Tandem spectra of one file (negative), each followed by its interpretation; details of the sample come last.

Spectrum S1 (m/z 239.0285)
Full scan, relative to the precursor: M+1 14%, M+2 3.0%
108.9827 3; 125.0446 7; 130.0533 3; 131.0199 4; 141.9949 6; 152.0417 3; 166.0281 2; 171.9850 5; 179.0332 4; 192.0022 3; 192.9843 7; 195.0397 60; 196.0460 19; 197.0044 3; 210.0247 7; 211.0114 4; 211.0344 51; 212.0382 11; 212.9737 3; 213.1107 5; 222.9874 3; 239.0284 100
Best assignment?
Mass differences fit CO to 211.0344, CO2 to 195.0397. No confident formula. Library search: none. RT 2.6 min. Collision energy 17.

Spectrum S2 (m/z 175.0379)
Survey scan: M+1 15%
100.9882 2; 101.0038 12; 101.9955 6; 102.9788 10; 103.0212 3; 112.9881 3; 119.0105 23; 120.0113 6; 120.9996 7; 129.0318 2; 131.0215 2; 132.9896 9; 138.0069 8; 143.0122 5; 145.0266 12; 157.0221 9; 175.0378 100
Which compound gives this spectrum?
Tentative composition C10H7O3-. A better scan would help confirm this. RT 2.6 min. Collision energy 12.

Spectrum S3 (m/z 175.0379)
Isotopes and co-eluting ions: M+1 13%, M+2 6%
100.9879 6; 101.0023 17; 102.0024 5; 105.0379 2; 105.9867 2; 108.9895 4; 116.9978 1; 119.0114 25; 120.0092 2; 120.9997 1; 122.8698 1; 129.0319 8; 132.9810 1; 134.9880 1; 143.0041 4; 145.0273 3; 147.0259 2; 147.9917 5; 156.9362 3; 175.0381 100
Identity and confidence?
Tentative composition C10H7O3-. A better scan would help confirm this. RT 3.1 min. Collision energy 12.

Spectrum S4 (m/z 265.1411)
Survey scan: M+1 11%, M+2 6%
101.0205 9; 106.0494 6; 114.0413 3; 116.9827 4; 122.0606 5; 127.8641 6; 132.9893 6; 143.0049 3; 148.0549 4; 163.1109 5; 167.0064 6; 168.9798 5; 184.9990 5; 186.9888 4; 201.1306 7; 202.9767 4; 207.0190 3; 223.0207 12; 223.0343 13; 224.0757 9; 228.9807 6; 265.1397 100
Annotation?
No confident formula. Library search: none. RT 3.8 min. Collision energy 19.

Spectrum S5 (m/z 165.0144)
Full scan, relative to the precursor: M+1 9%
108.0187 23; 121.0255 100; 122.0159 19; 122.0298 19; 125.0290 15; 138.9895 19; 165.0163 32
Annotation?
Mass differences fit CO2 to 121.0255. Low-mass fragments fit 108.0187 C4H2N3O-. No confident formula. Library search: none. RT 3.9 min. Collision energy 11.

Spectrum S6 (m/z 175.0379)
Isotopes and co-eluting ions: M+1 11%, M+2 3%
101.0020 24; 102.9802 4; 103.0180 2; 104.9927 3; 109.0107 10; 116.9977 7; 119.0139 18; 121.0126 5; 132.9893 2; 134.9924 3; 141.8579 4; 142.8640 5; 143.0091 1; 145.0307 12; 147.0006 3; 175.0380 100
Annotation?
Reads as calcium adduct ion (CaC5H10N3Na-). RT 5.2 min. Collision energy 12.

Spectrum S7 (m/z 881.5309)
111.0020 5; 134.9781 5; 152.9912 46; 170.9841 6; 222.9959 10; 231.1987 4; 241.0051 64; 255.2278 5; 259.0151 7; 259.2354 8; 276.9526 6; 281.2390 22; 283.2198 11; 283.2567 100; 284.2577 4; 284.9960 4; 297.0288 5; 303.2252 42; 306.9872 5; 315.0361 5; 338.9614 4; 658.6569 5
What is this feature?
Tentative composition C44H82O15P-. The spectrum may be mixed. RT 5.3 min. Collision energy 68.

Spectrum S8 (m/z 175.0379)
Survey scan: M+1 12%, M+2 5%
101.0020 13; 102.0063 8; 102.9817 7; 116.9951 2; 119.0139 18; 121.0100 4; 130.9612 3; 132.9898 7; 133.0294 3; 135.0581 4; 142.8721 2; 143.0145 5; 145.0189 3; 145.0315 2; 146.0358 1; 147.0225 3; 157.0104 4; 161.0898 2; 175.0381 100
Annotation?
Tentative composition C10H7O3-. A better scan would help confirm this. RT 5.5 min. Collision energy 12.

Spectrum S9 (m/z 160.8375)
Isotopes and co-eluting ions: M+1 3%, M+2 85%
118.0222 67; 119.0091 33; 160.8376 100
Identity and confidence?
Likely inorganic or metal-containing ion. A better scan would help confirm this. RT 6.1 min. Collision energy 10.4.

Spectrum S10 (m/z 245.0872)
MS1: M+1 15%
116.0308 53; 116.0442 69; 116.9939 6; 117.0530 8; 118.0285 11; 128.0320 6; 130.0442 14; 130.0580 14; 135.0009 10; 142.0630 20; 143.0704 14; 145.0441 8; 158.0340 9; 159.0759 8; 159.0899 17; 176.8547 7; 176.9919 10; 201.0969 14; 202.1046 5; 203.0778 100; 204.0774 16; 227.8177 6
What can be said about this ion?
Mass differences fit C2H2O to 203.0778, CO2 to 201.0969. Low-mass fragments fit 159.0759 C6H11N2O3-. No confident formula. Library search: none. RT 6.1 min. Collision energy 17.

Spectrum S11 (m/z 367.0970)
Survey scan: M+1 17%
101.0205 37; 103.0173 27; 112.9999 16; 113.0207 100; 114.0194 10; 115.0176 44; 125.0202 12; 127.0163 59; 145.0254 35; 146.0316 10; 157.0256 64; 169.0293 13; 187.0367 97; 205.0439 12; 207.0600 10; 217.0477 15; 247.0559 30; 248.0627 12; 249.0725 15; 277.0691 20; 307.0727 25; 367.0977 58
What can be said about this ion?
Mass differences fit C6H10O5 to 205.0439. Low-mass fragments fit 114.0194 C4H4NO3-. No confident formula. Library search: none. RT 6.2 min. Collision energy 26.9.

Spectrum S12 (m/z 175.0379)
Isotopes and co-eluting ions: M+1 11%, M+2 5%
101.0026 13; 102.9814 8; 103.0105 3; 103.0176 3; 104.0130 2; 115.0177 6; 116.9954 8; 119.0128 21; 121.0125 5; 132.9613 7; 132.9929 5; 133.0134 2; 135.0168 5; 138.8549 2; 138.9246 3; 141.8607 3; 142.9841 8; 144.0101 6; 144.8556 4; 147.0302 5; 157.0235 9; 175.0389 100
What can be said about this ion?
Tentative composition C10H7O3-. A better scan would help confirm this. RT 6.2 min. Collision energy 12.

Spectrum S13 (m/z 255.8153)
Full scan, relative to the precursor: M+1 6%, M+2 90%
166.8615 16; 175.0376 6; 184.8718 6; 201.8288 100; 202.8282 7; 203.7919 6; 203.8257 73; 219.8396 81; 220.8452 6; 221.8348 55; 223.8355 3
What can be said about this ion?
Likely inorganic or metal-containing ion. RT 6.4 min. Collision energy 18.

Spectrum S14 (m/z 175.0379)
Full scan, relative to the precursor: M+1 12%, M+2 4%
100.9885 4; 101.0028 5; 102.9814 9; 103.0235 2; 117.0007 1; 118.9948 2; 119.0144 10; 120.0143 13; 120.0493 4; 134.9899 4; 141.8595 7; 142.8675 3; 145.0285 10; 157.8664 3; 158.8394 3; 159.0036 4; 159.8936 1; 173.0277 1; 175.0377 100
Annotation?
Ion formula C10H7O3-; adduct and structure open. A better scan would help confirm this. RT 6.9 min. Collision energy 12.

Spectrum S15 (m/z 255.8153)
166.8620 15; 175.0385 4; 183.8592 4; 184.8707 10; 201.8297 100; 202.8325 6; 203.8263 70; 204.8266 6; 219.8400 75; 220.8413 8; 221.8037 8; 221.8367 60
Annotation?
Likely inorganic or metal-containing ion. RT 7.1 min. Collision energy 18.

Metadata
Organism or sample type: Homo sapiens
Mass spectrometer: Agilent 6550 QTOF
This injection: material: follicular fluid; method: HILIC negative mode; fertility status: Control; sample source: Follicular fluid
Dataset: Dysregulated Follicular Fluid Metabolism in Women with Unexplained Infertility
